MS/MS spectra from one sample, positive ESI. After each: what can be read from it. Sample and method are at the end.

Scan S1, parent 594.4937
strong (>30%): 133.0859 89.0598
medium (5-30%): 577.4642 531.4377 327.2006 [C14H31O8+] 311.2930 275.1639 [C17H23O3+] 229.1591 [C16H21O+] 177.1122 111.1168 [C8H15+] 109.1011 [C8H13+] 97.1012 [C7H13+] 95.0855 [C7H11+] 83.0857 [C6H11+]
ID: [M+NH4]+ of C32H64O8; a weak lead is CCCCCCCCC=CCCCCCCCCOCCOCCOCCOCCOCCOCCOCCO or something close to it. Class: Organooxygen compounds. Estimated probability 0.54. RT = 6.0 min.
Structure candidates for C32H64O8 [M+NH4]+, most likely first: CCCCCCCCC=CCCCCCCCCOCCOCCOCCOCCOCCOCCOCCO 54%; other 46%

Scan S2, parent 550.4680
strong (>30%): 311.2937 133.0859 89.0598
medium (5-30%): 533.4414 [C30H61O7+ loss of NH3] 283.1750 [C12H27O7+] 226.2534 [C15H32N+] 177.1122 149.0231 111.1168 [C8H15+] 97.1012 [C7H13+] 95.0855 [C7H11+] 85.1013 [C6H13+] 83.0857 [C6H11+] 81.0701 [C6H9+]
ID: Ion formula C30H64NO7+; adduct and structure open. Class: Organooxygen compounds. Estimated probability 0.99. RT = 6.0 min

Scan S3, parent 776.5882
strong (>30%): 133.0859 89.0598
medium (5-30%): 647.4362 [C34H63O11+] 389.3414 [C26H45O2+] 277.2158 [C18H29O2+] 259.2054 [C18H27O+] 247.2055 [C17H27O+] 177.1123 149.0961 [C10H13O+] 147.0804 [C10H11O+] 135.0804 [C9H11O+] 131.0702 [C6H11O3+] 121.0648 [C8H9O+] 87.0442 [C4H7O2+]
ID: C42H82NO11+; most likely C42H78O11 as [M+NH4]+. No structure assigned. Estimated probability 0.75. RT = 6.0 min

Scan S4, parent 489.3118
strong (>30%): 433.2508 [C25H38O4P+ loss of C4H8] 377.1880 [C21H30O4P+] 321.1248 [C17H22O4P+] 265.0624 [C13H14O4P+]
medium (5-30%): 489.3065 149.0233 95.0855 [C7H11+]
weak (<5%): 85.1014 81.0699
ID: C29H46O4P+; most likely C29H45O4P as [M+H]+. No structure assigned. Estimated probability 0.83. RT = 6.1 min.
Structure candidates for C29H45O4P [M+H]+, most likely first: bis(2,4-ditert-butylphenyl) methyl phosphate, COP(=O)(Oc1ccc(C(C)(C)C)cc1C(C)(C)C)Oc1ccc(C(C)(C)C)cc1C(C)(C)C 16%; other 84%

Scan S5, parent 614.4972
strong (>30%): 485.3477 [C25H50NaO7+] 471.3317 [C24H48NaO7+] 133.0859 121.0649 [C8H9O+] 89.0598
medium (5-30%): 597.4754 359.2064 291.2316 [C19H31O2+] 277.2160 [C18H29O2+] 177.1122 165.0910 [C10H13O2+] 149.0960 [C10H13O+] 147.0806 [C10H11O+] 85.1012 [C6H13+]
ID: Ion formula probably C33H69NNaO7+. Another ion of the same compound would help confirm this. Estimated probability 0.65. RT = 6.1 min

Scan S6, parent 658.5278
strong (>30%): 133.0859 121.0649 [C8H9O+] 89.0598
medium (5-30%): 641.5052 529.3737 [C29H53O8+] 515.3572 [C28H51O8+] 403.3580 291.2315 [C19H31O2+] 277.2153 [C18H29O2+] 177.1120 165.0910 [C10H13O2+] 149.0963 [C10H13O+] 147.0805 [C10H11O+] 135.0806 [C9H11O+]
ID: Ion formula probably C37H72NO8+. This spectrum alone may not be enough to confirm it. Estimated probability 0.63. RT = 6.1 min.
Structure candidates for C37H68O8 [M+NH4]+, most likely first: CCCCC(CC)C(=O)OCC(COC(=O)C(CC)CCCC)(COC(=O)C(CC)CCCC)COC(=O)C(CC)CCCC 23%; CCCC(CCC)C(=O)OCC(COC(=O)C(CCC)CCC)(COC(=O)C(CCC)CCC)COC(=O)C(CCC)CCC 7%; other 70%

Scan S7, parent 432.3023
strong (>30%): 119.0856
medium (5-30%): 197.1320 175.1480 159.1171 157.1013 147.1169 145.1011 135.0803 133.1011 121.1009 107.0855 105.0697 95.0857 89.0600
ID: By mass alone: 159.1171 C12H15+, 157.1013 C12H13+, 147.1169 C11H15+, 145.1011 C11H13+, 133.1011 C10H13+, 121.1009 C9H13+, 119.0856 C9H11+, 107.0855 C8H11+, 105.0697 C8H9+, 95.0857 C7H11+, 89.0600 C4H9O2+. Candidate ion formulas, none certain: C26H43NO2P+, score 0.22. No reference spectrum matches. RT = 6.1 min

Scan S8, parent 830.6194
strong (>30%): 103.0390 [C4H7O3+] 89.0598 [C4H9O2+]
medium (5-30%): 830.6116 [C42H88NO14+ precursor] 447.3465 [C28H47O4+] 431.1686 177.1120 [C8H17O4+] 147.0651 [C6H11O4+] 133.0860 [C6H13O3+] 117.0909 [C6H13O2+] 103.0752 [C5H11O2+] 97.1012 [C7H13+] 87.0441 [C4H7O2+] 85.1013 [C6H13+] 83.0858 [C6H11+]
ID: [M+NH4]+ of C42H84O14; a weak lead is CCCCCCCCCCCCCCCCCCOCCOCCOCCOCCOCCOCCOCCOCCOCCOCCOCCOCC(=O)O or something close to it. Class: Carboxylic acids and derivatives. Estimated probability 0.51. RT = 6.1 min.
Structure candidates for C42H84O14 [M+NH4]+, most likely first: CCCCCCCCCCCCCCCCCCOCCOCCOCCOCCOCCOCCOCCOCCOCCOCCOCCOCC(=O)O 41%; other 59%

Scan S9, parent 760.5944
strong (>30%): 133.0859 89.0598
medium (5-30%): 617.4252 [C33H61O10+] 417.3730 [C28H49O2+] 291.2314 [C19H31O2+] 209.1172 [C12H17O3+] 177.1125 165.0913 [C10H13O2+] 149.0963 [C10H13O+] 147.0804 [C10H11O+] 135.0804 [C9H11O+] 121.0648 [C8H9O+] 87.0439 [C4H7O2+] 85.1012 [C6H13+]
ID: C42H82NO10+; most likely C42H78O10 as [M+NH4]+. No structure assigned. Class: Phenol ethers. Estimated probability 0.92. RT = 6.2 min.
Structure candidates for C42H78O10 [M+NH4]+, most likely first: CCCCCCCCCCCCCCCCCCc1ccc(OCCOCCOCCOCCOCCOCCOCCOCCOCCO)cc1 12%; CCCCCCCCCc1cccc(CCCCCCCCC)c1OCCOCCOCCOCCOCCOCCOCCOCCOCCO 7%; CCCCCCCCCc1ccc(OCCOCCOCCOCCOCCOCCOCCOCCOCCO)c(CCCCCCCCC)c1 6%; other 75%

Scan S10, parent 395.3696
strong (>30%): 322.3113 159.1171 [C12H15+] 147.1168 [C11H15+] 145.1012 [C11H13+] 133.1013 [C10H13+] 123.1168 [C9H15+] 114.0914 111.1168 [C8H15+] 109.1012 [C8H13+] 97.1012 [C7H13+] 95.0855 [C7H11+] 93.0698 [C7H9+] 83.0858 [C6H11+] 81.0701 [C6H9+]
ID: C29H47+; most likely C29H50O2 as [M+H-2H2O]+. No structure assigned. Class: Steroids and steroid derivatives. Estimated probability 0.82. RT = 6.3 min

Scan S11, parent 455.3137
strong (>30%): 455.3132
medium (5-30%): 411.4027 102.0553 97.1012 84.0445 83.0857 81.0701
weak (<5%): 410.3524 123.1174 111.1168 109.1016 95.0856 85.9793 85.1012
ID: Ion formula C27H44NaO4+; adduct and structure open. Another ion of the same compound would help confirm this. RT = 6.3 min

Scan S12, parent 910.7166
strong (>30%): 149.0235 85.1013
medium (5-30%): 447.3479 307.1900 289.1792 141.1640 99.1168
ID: By mass alone: 141.1640 C10H21+, 99.1168 C7H15+, 85.1013 C6H13+. No confident formula. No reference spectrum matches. RT = 6.4 min

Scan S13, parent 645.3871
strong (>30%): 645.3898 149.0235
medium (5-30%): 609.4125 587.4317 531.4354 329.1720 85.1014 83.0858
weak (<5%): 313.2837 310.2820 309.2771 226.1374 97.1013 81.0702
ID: Mass differences fit HCl to 609.4125. By mass alone: 97.1013 C7H13+, 85.1014 C6H13+, 83.0858 C6H11+, 81.0702 C6H9+. No confident formula. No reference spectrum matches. RT = 6.5 min

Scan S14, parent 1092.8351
strong (>30%): 133.0859 89.0598
medium (5-30%): 447.3493 245.2113 [C14H29O3+] 221.1383 177.1120 131.0710 [C6H11O3+] 117.0910 [C6H13O2+] 95.0857 [C7H11+] 87.0443 [C4H7O2+] 75.0440 [C3H7O2+]
weak (<5%): 119.0703 [C5H11O3+] 81.0699 [C6H9+]
ID: Ion formula probably C67H115NO8P+. Estimated probability 0.51. RT = 6.5 min

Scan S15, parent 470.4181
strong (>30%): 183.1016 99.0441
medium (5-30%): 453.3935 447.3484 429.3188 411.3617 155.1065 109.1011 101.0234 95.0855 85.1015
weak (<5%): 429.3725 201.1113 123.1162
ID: Mass differences fit NH3 to 453.3935. Candidate ion formulas, none certain: C28H56NO4+, score 0.65. Under C28H56NO4+: fragment formulas: 453.3935 C28H53O4+, 183.1016 C10H15O3+, 155.1065 C9H15O2+, 109.1011 C8H13+, 101.0234 C4H5O3+, 99.0441 C5H7O2+, 95.0855 C7H11+, 85.1015 C6H13+. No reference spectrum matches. RT = 6.5 min

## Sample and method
Organism or sample type: Amycolatopsis
MS platform: Q-Exactive
Study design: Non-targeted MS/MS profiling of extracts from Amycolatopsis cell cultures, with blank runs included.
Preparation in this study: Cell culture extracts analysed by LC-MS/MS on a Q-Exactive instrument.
Sample metadata: method: Q-Exactive LC-MS/MS; material: cell culture extract
Study: Amycolatopsis Extracts
Tags: Amycolatopsis, LC-MS/MS, extracts
Accession: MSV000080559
